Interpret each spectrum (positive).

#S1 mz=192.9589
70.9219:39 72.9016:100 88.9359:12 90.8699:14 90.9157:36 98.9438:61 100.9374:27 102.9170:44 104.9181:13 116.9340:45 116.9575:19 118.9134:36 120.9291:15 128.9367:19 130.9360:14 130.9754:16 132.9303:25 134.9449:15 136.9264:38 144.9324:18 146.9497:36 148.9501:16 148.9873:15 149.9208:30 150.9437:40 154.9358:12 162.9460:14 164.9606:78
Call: Reads as inorganic or metal-containing ion. Estimated probability 0.80. Elutes at 568 s.

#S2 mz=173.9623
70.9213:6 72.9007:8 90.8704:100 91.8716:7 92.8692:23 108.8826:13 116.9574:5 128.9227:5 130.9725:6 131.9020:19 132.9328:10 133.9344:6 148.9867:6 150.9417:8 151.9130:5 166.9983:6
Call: Reads as inorganic or metal-containing ion. Estimated probability 0.80. Elutes at 567 s.

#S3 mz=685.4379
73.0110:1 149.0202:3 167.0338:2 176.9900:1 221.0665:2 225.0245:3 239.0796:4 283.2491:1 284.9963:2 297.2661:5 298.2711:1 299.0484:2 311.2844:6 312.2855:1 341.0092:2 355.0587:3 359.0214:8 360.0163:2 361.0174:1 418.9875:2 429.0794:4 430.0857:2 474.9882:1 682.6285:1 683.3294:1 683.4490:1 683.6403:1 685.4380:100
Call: Best ion formula, uncertain: C42H63NaO4P+. This ion alone may not settle the call. Elutes at 529 s.

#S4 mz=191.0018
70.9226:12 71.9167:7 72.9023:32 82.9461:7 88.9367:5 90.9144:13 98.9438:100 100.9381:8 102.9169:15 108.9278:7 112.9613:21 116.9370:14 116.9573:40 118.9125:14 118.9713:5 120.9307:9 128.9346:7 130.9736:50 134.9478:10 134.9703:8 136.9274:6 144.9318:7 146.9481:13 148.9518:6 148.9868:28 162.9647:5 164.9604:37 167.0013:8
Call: Reads as inorganic or metal-containing ion. Estimated probability 0.80. Elutes at 572 s.

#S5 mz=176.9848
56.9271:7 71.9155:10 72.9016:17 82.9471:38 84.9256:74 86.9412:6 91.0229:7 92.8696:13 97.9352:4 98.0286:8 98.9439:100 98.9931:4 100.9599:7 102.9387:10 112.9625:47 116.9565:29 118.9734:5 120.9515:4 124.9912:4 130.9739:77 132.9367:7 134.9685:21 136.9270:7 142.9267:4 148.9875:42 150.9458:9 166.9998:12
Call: Reads as inorganic or metal-containing ion. Estimated probability 0.80. Elutes at 573 s.

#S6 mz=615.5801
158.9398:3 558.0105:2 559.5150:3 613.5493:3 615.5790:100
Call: Reads as inorganic or metal-containing ion. Estimated probability 0.65. Elutes at 529 s.

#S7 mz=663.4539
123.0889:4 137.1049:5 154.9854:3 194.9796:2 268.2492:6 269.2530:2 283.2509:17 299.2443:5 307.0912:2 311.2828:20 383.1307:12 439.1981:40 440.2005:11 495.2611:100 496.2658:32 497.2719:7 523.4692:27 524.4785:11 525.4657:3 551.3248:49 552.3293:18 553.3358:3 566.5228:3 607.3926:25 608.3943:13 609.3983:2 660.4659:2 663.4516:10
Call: Composition C42H64O4P+; not identified further. This scan alone may not settle the call. Much of the strong signal is not assigned to this ion. Elutes at 437 s.

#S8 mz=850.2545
149.0200:6 167.0325:6 223.0453:23[C7H11O8+] 225.0271:9 266.9836:5[C3H7O14+] 281.0385:10 284.9966:25[C6H7NO12+•] 285.9970:6 297.0690:11 299.0486:43 300.0501:11 301.0468:7 341.0059:7 355.0599:100 356.0608:39 357.0586:20 358.0602:6 359.0185:42 360.0201:15 361.0152:6 371.0918:28[C23H15O5+] 372.0920:16[C15H18NO10+] 373.0880:7 415.0279:6 429.0821:20[C21H17O10+] 430.0815:9[C13H20NO15+] 431.0821:8[C17H19O13+] 445.1122:8[C22H21O10+]
Call: Best ion formula, uncertain: C42H44NO18+. This ion alone may not settle the call. Estimated probability 0.78. Elutes at 459 s.

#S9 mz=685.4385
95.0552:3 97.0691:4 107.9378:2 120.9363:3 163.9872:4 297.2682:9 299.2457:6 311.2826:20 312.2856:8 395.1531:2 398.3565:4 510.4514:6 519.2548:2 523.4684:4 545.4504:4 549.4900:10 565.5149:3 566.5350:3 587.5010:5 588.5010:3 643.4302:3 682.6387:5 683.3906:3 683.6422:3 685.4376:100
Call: Best ion formula, uncertain: C37H67O7P2+. This scan alone may not settle the call. Elutes at 427 s.

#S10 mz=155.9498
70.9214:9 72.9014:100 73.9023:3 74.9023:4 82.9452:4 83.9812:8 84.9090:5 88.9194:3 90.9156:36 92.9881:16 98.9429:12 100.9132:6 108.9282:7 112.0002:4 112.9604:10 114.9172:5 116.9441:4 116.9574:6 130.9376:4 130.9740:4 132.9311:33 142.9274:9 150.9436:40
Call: Reads as inorganic or metal-containing ion. Estimated probability 0.80. Elutes at 572 s.

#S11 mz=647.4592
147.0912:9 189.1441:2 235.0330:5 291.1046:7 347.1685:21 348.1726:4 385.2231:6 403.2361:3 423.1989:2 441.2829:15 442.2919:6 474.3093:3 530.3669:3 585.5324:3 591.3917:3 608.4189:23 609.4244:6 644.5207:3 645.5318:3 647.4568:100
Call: Best ion formula, uncertain: C42H64O3P+. The call may need more than this one scan. Elutes at 472 s.

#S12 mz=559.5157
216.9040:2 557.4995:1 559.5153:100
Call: Reads as inorganic or metal-containing ion. This scan alone may not settle the call. Estimated probability 0.78. Elutes at 513 s.

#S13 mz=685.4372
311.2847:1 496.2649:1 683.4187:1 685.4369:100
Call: Composition C42H63NaO4P+; not identified further. This ion alone may not settle the call. Elutes at 495 s.

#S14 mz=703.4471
439.1942:25 440.1966:3 495.2628:92[C28H41NaO4P+] 496.2643:11 509.4562:3 551.3272:100 552.3246:7 607.3898:81 608.3975:7 663.4525:66 664.4628:6 701.4106:13
Call: Best ion formula, uncertain: C42H65NaO5P+. Estimated probability 0.87. Elutes at 510 s.

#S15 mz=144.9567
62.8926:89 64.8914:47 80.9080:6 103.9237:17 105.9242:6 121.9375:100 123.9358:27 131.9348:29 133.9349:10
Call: Reads as inorganic or metal-containing ion. Estimated probability 0.80. Elutes at 554 s.

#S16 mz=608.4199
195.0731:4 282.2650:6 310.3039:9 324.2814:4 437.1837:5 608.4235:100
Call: Best ion formula, uncertain: C31H64NO6P2+. This scan alone may not settle the call. Elutes at 476 s.

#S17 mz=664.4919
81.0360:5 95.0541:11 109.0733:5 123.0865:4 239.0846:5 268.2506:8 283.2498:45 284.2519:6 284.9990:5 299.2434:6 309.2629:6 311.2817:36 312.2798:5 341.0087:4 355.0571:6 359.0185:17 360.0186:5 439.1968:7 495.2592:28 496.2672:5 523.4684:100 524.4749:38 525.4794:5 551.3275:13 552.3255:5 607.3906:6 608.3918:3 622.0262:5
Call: Best ion formula, uncertain: C35H71NO8P+. Elutes at 416 s.

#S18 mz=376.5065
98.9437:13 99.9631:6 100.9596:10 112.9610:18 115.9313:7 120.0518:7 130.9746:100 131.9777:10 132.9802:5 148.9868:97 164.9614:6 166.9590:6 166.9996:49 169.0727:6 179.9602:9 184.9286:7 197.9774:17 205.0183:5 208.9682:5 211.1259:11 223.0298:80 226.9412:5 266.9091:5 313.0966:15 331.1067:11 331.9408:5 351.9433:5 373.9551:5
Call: Reads as inorganic or metal-containing ion. This scan alone may not settle the call. Estimated probability 0.78. Elutes at 576 s.

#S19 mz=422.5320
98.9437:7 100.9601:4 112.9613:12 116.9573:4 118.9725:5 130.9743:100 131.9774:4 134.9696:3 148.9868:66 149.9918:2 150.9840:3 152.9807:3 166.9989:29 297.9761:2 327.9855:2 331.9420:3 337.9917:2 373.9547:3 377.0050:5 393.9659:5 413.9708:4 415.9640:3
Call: Reads as inorganic or metal-containing ion. Estimated probability 0.80. Elutes at 581 s.

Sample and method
Species named by the depositors: Skin microbe isolates
Instrument: impact HD
Study design: Bacterial and fungal isolates from healthy human skin were grown in TSB and their culture extracts profiled by LC-MS/MS. The dataset is a metabolomic resource of individual isolates, with internal QC runs and no designed comparison groups.
Extract: SPE HLB, 100% MeOH elution
Material: culture extract of skin isolate
Medium: TSB
Setting: human skin isolate
Project: Human Skin Microbiome Isolates
Accession: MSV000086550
